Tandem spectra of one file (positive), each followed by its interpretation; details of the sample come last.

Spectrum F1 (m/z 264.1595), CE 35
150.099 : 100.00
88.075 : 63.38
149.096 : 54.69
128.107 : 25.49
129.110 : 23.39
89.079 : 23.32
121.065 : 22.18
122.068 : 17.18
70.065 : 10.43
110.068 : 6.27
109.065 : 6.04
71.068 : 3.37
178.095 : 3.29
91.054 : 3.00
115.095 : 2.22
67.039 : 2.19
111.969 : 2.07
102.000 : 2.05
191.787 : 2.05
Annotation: Ion C15H22NO3+, likely [M+H]+ of C15H21NO3; structure open. RT = 3.4 min.
Structure candidates for C15H21NO3 [M+H]+, most likely first: 27% 1-(4-methoxyphenyl)-2-methyl-2-morpholin-4-ylpropan-1-one, COc1ccc(C(=O)C(C)(C)N2CCOCC2)cc1; 5% 1-(3-methoxyphenyl)-2-methyl-2-morpholin-4-ylpropan-1-one, COc1cccc(C(=O)C(C)(C)N2CCOCC2)c1; 4% 2-(4-methoxyphenyl)-2-methyl-1-morpholin-4-ylpropan-1-one, COc1ccc(C(C)(C)C(=O)N2CCOCC2)cc1; 64% other

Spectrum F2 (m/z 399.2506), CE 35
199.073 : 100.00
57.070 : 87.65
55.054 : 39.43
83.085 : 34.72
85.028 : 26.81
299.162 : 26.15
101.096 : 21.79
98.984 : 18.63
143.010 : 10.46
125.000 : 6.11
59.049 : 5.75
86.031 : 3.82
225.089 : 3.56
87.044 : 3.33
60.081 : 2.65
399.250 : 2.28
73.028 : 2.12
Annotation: Assigned ions: 199.073 C6H16O5P+, 83.085 C6H11+, 57.070 C4H9+, 55.054 C4H7+. Tentatively Tri(butoxyethyl)phosphate, CCCCOCCOP(=O)(OCCOCCCC)OCCOCCCC (C18H39O7P, [M+H]+). Likely class: Organic phosphoric acids and derivatives. RT = 3.4 min.
Structure candidates for C18H39O7P [M+H]+, most likely first: 54% Tri(butoxyethyl)phosphate, CCCCOCCOP(=O)(OCCOCCCC)OCCOCCCC; 46% other

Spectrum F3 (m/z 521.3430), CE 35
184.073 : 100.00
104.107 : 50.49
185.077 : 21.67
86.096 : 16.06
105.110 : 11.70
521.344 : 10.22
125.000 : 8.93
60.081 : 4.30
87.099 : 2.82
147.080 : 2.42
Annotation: Likely the lipid LPC 18:2 (C26H50NO7P, [M+H]+). What was isolated is the M+1 isotope of that ion. RT = 3.4 min

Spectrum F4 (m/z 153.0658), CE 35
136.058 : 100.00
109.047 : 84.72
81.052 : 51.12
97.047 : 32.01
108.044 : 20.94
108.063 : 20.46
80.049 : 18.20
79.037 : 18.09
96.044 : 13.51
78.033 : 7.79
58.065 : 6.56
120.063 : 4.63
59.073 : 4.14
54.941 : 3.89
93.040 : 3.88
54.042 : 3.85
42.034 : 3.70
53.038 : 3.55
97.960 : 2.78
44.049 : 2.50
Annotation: Peaks explained: 108.044 C6H6NO+, 96.044 C5H6NO+, 80.049 C5H6N+. The ion is C7H9N2O2+. Much of the strong signal is not assigned to this ion. RT = 3.4 min

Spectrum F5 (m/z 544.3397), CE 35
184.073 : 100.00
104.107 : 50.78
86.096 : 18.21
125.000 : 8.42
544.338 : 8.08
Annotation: Peaks explained: 184.073 C5H15NO4P+, 104.107 C5H14NO+. A weak lead: LPC 20:4, C28H50NO7P, [M+H]+. RT = 3.4 min

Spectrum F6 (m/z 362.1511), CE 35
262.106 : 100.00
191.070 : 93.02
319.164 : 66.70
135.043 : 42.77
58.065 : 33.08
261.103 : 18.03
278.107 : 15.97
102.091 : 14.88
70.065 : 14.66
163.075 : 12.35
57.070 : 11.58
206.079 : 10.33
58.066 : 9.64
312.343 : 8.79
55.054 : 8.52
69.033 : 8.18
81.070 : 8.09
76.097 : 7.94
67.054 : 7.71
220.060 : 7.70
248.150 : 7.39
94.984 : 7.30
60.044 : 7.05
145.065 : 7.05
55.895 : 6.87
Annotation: Peaks explained: 262.106 C14H16NO4+, 261.103 C14H14FN2O2+, 135.043 C8H7O2+, 58.065 C3H8N+. Tentatively Levofloxacin, CC1COc2c(N3CCN(C)CC3)c(F)cc3c(=O)c(C(=O)O)cn1c23 (C18H20FN3O4, [M+H]+). Likely class: Quinolines and derivatives. RT = 3.4 min.
Structure candidates for C18H20FN3O4 [M+H]+, most likely first: 65% Levofloxacin, CC1COc2c(N3CCN(C)CC3)c(F)cc3c(=O)c(C(=O)O)cn1c23; 35% other

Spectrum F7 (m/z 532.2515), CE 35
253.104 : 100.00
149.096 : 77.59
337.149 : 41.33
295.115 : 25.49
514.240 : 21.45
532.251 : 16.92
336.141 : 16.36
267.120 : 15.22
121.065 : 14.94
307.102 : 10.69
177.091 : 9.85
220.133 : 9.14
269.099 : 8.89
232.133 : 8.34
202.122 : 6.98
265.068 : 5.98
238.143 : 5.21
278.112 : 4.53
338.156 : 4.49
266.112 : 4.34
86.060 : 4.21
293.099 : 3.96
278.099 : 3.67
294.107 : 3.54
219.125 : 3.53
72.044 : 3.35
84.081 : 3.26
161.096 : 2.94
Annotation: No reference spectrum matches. Tentative formulas, best first: C26H39NNaO9+ (100% of fragment height). Top candidate: [M+Na]+ of C26H39NO9. Assuming C26H39NNaO9+: fragment formulas: 514.240 C26H37NNaO8+, 337.149 C14H25O9+, 336.141 C15H23NNaO6+, 295.115 C13H20NaO6+, 253.104 C11H18NaO5+, 149.096 C10H13O+. Neutral losses: H2O to 514.240. RT = 3.4 min

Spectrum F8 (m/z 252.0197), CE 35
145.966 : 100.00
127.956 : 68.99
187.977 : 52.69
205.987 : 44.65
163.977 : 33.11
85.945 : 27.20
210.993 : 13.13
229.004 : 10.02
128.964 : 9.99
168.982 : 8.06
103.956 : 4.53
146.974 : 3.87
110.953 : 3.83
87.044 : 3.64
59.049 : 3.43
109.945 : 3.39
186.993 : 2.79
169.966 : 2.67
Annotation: Likely inorganic or metal-containing ion. RT = 3.4 min

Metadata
Organism or sample type: Homo sapiens
Mass spectrometer: Thermo Orbitrap Fusion Lumos Tribrid
Study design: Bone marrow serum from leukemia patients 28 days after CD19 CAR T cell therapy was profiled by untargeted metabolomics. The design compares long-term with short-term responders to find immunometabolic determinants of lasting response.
Sample metadata: clinical group: leukemia, long-term responder to CD19 CAR T therapy; material: bone marrow serum; time: day 28 after CAR T infusion; method: HILIC positive; treatment: CD19 CAR T cell therapy
Data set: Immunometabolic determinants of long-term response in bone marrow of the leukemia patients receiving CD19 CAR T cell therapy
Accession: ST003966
